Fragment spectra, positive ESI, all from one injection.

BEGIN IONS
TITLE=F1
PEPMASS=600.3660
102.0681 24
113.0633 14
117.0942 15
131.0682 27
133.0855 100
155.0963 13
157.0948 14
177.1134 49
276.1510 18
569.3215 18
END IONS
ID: Precursor loses CH5N to 569.3215. Retention 4.4 min.

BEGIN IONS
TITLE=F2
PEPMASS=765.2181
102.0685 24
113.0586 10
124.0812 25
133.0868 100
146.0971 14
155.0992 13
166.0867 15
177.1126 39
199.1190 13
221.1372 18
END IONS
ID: By mass alone: 146.0971 C10H12N+. Retention 4.5 min.

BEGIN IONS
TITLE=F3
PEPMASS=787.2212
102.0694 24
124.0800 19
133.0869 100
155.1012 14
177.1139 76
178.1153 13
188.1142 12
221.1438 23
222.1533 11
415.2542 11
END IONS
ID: Unassigned. Retention 4.5 min.

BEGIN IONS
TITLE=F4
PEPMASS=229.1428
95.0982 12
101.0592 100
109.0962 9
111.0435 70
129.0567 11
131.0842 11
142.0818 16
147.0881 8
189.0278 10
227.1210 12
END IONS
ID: Tentative composition C12H21O4+. Another ion of the same compound would help confirm this. Retention 4.6 min.
Peaks: 131.0842: C10H11+ (loss of C2H10O4) | 111.0435: C6H7O2+ | 101.0592: C5H9O2+

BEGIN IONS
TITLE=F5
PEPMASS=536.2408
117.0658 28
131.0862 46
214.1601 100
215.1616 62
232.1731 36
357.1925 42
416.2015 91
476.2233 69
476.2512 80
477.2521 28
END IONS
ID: By mass alone: 131.0862 C10H11+. Retention 5.3 min.

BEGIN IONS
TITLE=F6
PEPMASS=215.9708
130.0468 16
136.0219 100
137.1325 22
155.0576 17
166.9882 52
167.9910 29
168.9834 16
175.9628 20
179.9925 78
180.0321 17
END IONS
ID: [M+H]+ of C8H6ClNS2; best candidate, uncertain: 2-(chloromethylsulfanyl)-1,3-benzothiazole, ClCSc1nc2ccccc2s1. Some main peaks are unassigned, so the spectrum may be mixed. Retention 5.4 min.

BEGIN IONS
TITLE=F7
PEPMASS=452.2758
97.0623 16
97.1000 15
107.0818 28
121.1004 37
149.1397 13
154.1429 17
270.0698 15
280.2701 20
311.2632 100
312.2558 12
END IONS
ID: Tentative composition C21H43NO7P+. Some main peaks are unassigned, so the spectrum may be mixed. Retention 5.5 min.

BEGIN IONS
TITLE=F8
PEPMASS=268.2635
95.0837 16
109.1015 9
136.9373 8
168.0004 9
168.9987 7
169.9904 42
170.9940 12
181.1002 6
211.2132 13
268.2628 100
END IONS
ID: By mass alone: 109.1015 C8H13+. Retention 5.6 min.

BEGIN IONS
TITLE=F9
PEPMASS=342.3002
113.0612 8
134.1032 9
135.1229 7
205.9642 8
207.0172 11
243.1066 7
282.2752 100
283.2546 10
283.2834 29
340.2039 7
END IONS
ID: Tentative composition C20H40NO3+. Some main peaks are unassigned, so the spectrum may be mixed. Retention 5.7 min.

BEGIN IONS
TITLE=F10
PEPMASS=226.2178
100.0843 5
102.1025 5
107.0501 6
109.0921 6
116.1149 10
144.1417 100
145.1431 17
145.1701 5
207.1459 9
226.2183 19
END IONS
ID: Tentative composition C14H28NO+. This scan alone may not settle the call. Some main peaks are unassigned, so the spectrum may be mixed. Retention 5.8 min.

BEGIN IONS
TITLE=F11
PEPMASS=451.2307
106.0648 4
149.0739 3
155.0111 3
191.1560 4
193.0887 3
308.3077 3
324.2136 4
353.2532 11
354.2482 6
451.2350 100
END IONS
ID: Precursor loses H3PO4 to 353.2532. By mass alone: 106.0648 C7H8N+. Retention 5.8 min.

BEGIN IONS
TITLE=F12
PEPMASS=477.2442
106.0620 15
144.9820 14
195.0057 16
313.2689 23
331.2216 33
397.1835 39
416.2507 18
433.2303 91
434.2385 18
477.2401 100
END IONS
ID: Precursor loses HNCO to 434.2385. Tentative formulas, best first: C22H41N2O5S2+ (score 0.09, explains 92%). Retention 6.0 min.

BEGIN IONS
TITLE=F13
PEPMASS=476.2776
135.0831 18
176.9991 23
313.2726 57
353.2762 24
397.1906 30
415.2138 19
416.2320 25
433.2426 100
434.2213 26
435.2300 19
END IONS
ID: Tentative composition C21H44NNaO7P+. Another ion of the same compound would help confirm this. Retention 6.0 min.

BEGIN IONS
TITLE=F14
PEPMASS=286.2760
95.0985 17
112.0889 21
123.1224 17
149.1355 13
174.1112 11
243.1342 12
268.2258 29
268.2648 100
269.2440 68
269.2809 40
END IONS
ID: Composition C17H36NO2+; not identified further. This scan alone may not settle the call. Some main peaks are unassigned, so the spectrum may be mixed. Retention 6.6 min.

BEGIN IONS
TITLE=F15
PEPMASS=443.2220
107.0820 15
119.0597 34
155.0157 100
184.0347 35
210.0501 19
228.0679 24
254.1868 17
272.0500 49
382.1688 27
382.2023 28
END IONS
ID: No confident match or formula. Retention 6.6 min.

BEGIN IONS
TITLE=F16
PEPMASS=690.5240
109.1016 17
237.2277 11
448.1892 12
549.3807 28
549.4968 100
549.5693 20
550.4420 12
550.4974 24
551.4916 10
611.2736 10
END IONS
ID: By mass alone: 109.1016 C8H13+. Retention 6.7 min.

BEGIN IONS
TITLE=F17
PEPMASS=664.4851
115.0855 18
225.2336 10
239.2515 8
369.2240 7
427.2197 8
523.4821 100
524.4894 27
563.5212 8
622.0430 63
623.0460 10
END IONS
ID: Tentative composition C35H71NO8P+. This scan alone may not settle the call. Retention 6.7 min.

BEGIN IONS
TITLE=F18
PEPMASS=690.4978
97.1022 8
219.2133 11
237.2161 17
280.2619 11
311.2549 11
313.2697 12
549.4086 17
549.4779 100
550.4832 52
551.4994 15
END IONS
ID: Precursor loses C2H8NO4P to 549.4779. By mass alone: 97.1022 C7H13+. Retention 6.7 min.

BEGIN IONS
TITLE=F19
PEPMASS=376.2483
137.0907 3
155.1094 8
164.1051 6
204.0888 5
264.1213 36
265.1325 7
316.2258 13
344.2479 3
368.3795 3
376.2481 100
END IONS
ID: Tentative composition C22H34NO4+. Retention 6.9 min.
Peaks: 376.2481: C22H34NO4+ (precursor) | 316.2258: C20H30NO2+ (loss of C2H4O2) | 264.1213: C14H18NO4+

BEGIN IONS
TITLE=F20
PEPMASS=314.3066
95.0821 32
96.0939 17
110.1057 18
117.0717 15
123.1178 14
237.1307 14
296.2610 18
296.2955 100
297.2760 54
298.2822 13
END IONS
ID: [M+H]+ of C19H39NO2; a weak lead is Heptadecanoyl Ethanolamide, CCCCCCCCCCCCCCCCC(=O)NCCO or something close to it. Retention 7.2 min.
Peaks: 297.2760: C19H37O2+ (loss of NH3) | 296.2955: C19H38NO+ (loss of H2O) | 123.1178: C9H15+

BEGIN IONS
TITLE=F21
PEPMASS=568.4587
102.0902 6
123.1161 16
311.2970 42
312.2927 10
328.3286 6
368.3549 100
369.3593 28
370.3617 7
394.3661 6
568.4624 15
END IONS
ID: Tentative composition C33H62NO6+. This scan alone may not settle the call. Retention 7.4 min.

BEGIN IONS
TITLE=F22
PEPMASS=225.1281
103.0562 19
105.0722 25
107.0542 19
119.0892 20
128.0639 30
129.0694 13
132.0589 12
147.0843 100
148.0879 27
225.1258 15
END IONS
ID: Composition C16H17O+; not identified further. This scan alone may not settle the call. Some main peaks are unassigned, so the spectrum may be mixed. Retention 7.5 min.

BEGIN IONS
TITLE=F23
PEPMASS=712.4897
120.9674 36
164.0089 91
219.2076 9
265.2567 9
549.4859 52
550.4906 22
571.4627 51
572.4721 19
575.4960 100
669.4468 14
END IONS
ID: C37H72NNaO8P+; most likely C37H72NO8P as [M+Na]+. No structure assigned. Class: Glycerophospholipids. Retention 7.7 min.
Peaks: 669.4468: C35H67NaO8P+ (loss of C2H5N) | 572.4721: C31H68NNaO4P+ | 120.9674: C2H2O4P+

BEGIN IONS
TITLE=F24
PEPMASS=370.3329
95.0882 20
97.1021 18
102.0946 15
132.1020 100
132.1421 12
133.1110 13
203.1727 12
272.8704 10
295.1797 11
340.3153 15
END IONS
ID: Tentative composition C22H44NO3+. Retention 7.7 min.
Peaks: 132.1020: C6H14NO2+ | 97.1021: C7H13+

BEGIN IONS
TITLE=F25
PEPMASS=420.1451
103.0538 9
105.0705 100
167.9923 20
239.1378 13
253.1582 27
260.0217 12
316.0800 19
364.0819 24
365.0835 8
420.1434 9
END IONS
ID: Precursor loses C4H8 to 364.0819. By mass alone: 105.0705 C8H9+, 103.0538 C8H7+. Retention 7.8 min.

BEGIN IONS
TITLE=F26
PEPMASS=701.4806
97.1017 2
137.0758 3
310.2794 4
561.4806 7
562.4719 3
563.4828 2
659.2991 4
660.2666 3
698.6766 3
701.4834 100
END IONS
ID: By mass alone: 97.1017 C7H13+. Retention 7.8 min.

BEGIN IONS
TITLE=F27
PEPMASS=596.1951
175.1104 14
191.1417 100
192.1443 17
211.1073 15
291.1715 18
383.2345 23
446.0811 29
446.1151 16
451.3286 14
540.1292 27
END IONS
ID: Precursor loses C4H8 to 540.1292. Retention 8.0 min.

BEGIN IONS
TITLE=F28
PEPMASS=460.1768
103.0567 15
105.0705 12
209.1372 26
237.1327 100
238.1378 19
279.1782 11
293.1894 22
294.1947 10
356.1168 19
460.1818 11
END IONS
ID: By mass alone: 105.0705 C8H9+. Tentative formulas, best first: C24H30NO6S+ (score 0.20, explains 94%). Retention 8.0 min.

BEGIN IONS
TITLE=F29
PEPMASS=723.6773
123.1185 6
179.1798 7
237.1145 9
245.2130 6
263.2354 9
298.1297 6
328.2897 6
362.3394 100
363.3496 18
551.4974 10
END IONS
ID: Tentative composition C48H87N2O2+. Another ion of the same compound would help confirm this. Retention 8.1 min.
Peaks: 362.3394: C24H44NO+ | 263.2354: C18H31O+ | 179.1798: C13H23+

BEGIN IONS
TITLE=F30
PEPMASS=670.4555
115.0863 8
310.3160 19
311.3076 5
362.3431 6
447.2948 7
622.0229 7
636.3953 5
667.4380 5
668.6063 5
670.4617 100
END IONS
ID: By mass alone: 115.0863 C5H11N2O+. Retention 8.1 min.

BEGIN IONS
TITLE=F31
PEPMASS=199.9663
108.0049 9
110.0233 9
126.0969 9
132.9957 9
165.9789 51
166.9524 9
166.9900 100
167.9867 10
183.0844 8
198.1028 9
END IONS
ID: Tentative composition C7H6NS3+. This spectrum alone may not be enough to confirm it. Some main peaks are unassigned, so the spectrum may be mixed. Retention 8.1 min.

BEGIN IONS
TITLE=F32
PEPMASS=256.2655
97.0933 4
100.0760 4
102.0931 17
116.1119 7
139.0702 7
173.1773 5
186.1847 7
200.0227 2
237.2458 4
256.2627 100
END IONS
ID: Tentative composition C16H34NO+. This scan alone may not settle the call. Retention 8.3 min.

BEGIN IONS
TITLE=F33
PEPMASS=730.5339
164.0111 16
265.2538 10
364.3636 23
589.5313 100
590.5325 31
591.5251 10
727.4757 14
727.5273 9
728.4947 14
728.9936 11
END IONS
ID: Tentative composition C40H77NO8P+. Retention 8.5 min.
Peaks: 589.5313: C35H74O4P+ | 265.2538: C18H33O+ | 164.0111: C4H7NO4P+

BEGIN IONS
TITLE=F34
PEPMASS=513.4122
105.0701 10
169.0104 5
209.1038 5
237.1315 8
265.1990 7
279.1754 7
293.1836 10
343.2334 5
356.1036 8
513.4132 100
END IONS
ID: By mass alone: 105.0701 C8H9+. Retention 8.7 min.

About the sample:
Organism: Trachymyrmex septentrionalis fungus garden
Acquired on: maXis
Extract: DCM:MeOH 2:1
Material: fungus garden
Method: C18 UHPLC, maXis Q-TOF ESI
Project: 20180213 NSF FGA metadata MassIVE
Repository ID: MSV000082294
